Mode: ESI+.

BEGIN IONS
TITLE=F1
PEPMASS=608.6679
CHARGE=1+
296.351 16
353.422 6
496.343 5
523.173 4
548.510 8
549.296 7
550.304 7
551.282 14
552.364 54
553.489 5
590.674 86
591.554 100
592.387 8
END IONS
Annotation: Reads as inorganic or metal-containing ion. Confidence 0.80. Elutes at 4752 s.

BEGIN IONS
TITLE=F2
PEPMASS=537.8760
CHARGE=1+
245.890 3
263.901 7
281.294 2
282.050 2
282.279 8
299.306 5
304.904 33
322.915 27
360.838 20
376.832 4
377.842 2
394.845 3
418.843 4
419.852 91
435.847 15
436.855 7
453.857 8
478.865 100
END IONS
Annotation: Reads as inorganic or metal-containing ion. Confidence 0.80. Elutes at 4760 s.

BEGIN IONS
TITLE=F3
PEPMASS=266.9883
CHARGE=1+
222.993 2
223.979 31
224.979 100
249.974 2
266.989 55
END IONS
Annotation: Reads as inorganic or metal-containing ion. Confidence 0.80. Elutes at 4744 s.

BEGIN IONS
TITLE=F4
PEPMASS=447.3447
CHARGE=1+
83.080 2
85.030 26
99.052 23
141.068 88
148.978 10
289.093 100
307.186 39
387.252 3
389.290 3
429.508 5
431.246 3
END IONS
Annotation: Tentative composition C28H47O4+. This scan alone may not settle the call. Much of the strong signal is not assigned to this ion. Elutes at 4743 s.

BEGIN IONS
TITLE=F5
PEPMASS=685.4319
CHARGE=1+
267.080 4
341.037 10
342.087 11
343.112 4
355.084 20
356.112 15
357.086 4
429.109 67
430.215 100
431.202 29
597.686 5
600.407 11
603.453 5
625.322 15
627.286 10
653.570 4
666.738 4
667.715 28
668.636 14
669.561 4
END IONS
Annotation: The ion is C42H63NaO4P+. Another ion of the same compound would help confirm this. Elutes at 4750 s.

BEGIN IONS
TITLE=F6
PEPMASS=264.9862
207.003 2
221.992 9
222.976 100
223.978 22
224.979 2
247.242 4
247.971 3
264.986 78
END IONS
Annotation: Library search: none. Formula candidates: C4H11O9P2+ (32% of fragment height). Neutral losses: C2H2O to 222.976. Elutes at 4732 s.

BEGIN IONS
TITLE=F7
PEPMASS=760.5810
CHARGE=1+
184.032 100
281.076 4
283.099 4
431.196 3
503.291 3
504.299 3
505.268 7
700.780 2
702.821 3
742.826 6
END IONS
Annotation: The ion is C42H83NO8P+. This scan alone may not settle the call. Elutes at 4746 s.

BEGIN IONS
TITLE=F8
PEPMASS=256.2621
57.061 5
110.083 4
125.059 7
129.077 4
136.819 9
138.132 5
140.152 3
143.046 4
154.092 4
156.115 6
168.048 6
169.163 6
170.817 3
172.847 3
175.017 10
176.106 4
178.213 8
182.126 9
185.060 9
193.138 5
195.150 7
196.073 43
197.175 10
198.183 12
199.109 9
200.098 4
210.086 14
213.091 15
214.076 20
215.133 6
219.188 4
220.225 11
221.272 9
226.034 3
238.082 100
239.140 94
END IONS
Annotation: Tentative composition C16H34NO+. Much of the strong signal is not assigned to this ion. Elutes at 4764 s.

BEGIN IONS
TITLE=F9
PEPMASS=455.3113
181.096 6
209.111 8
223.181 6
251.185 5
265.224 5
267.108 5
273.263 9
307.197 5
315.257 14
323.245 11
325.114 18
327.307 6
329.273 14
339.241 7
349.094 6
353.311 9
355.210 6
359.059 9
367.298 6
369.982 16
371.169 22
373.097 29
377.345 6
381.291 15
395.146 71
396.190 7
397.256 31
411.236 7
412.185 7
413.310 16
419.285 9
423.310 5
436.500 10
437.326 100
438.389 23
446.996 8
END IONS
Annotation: Tentative composition C27H44NaO4+. Another ion of the same compound would help confirm this. Elutes at 4730 s.

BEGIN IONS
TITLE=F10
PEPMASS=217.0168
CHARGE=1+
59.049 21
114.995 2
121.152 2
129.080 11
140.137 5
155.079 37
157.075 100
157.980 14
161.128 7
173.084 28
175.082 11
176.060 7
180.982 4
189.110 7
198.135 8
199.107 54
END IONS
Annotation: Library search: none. No formula scored well. Small ions: 59.049 C3H7O+. Elutes at 4767 s.

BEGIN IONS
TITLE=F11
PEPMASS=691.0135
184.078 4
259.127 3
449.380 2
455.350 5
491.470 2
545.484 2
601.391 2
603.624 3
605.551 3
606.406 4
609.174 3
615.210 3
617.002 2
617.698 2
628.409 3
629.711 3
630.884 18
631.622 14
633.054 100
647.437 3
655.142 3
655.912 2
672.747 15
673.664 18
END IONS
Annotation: Reads as inorganic or metal-containing ion. This scan alone may not settle the call. Confidence 0.78. Elutes at 4765 s.

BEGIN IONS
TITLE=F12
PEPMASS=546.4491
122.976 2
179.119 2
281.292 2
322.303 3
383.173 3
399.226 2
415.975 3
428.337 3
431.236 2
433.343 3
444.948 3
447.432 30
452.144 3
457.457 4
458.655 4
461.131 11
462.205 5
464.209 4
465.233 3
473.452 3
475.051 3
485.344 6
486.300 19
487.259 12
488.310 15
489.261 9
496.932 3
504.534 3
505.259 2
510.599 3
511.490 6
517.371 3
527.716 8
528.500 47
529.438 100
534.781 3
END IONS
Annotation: Tentative composition C34H60NO4+. This scan alone may not settle the call. Much of the strong signal is not assigned to this ion. Elutes at 4755 s.

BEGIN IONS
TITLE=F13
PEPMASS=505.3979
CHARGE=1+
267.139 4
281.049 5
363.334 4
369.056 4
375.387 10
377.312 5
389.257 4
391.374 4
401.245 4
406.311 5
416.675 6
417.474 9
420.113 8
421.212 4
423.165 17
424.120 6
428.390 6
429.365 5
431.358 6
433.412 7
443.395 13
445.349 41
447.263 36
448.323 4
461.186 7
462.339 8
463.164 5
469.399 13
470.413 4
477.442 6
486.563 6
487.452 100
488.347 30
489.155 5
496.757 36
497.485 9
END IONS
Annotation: Tentative composition C30H53N2O4+. This scan alone may not settle the call. Much of the strong signal is not assigned to this ion. Elutes at 4760 s.

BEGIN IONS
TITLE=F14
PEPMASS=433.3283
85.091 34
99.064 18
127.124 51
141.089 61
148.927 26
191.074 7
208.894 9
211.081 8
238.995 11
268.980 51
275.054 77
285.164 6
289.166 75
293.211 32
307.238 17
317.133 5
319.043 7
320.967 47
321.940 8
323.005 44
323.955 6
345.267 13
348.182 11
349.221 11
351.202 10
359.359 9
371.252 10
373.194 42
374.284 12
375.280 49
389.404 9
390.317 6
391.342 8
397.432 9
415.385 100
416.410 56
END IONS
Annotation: Tentative composition C27H45O4+. This scan alone may not settle the call. Much of the strong signal is not assigned to this ion. Elutes at 4754 s.

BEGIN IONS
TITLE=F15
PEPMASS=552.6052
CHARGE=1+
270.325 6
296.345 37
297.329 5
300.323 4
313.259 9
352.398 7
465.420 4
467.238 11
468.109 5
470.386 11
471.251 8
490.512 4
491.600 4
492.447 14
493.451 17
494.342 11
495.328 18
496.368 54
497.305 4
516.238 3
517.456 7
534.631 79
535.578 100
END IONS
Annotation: Tentative composition C37H78NO+. Elutes at 4737 s.

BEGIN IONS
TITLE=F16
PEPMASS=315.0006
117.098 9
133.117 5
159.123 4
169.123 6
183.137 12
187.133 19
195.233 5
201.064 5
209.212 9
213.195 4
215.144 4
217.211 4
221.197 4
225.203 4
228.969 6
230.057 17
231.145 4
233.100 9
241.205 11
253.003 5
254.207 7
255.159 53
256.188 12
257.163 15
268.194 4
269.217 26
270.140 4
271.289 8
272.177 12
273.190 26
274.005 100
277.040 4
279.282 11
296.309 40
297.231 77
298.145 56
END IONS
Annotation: Reads as inorganic or metal-containing ion. This scan alone may not settle the call. Confidence 0.77. Elutes at 4739 s.

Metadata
Source: Homo sapiens
MS platform: LTQ Orbitrap Velos
Run details: time: 24 hours; treatment: mock infection; material: Calu-3 2B4 cells; method: lipidomics, positive mode
Dataset: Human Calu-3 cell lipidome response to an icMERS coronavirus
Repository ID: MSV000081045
